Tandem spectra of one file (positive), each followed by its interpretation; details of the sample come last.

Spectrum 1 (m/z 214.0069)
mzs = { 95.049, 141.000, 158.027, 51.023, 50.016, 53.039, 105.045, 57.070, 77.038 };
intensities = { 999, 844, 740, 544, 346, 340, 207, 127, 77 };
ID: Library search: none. Formula: undetermined. It comes off at 6.7 min.

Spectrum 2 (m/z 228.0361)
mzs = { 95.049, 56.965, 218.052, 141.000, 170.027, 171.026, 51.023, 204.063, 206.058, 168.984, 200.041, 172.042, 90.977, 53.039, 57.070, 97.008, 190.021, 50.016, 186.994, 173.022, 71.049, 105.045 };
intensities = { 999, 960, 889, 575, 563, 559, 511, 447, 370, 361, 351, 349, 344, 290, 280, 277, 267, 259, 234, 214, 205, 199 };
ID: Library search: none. Formula: undetermined. Precursor loses CO to 200.041. Low-mass fragments fit 105.045 C6H5N2+. It comes off at 6.7 min.

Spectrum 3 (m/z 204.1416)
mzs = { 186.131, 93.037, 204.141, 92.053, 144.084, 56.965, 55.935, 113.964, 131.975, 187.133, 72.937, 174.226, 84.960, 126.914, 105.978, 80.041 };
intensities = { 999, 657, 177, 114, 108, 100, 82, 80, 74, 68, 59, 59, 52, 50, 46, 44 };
assignment = ["C10H20NS+ (loss of H2O)", "C3H9OS+ (loss of C7H13N)", "C10H22NOS+ precursor", "C3H10NS+ (loss of C7H12O)", "C7H14NS+ (loss of C3H8O)", "", "", "", "", "", "", "", "", "", "", ""]
ID: Ion formula probably C10H22NOS+. Estimated probability 0.75. It comes off at 6.7 min.

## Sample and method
Organism: Homo sapiens
Mass spectrometer: Q Exactive
Study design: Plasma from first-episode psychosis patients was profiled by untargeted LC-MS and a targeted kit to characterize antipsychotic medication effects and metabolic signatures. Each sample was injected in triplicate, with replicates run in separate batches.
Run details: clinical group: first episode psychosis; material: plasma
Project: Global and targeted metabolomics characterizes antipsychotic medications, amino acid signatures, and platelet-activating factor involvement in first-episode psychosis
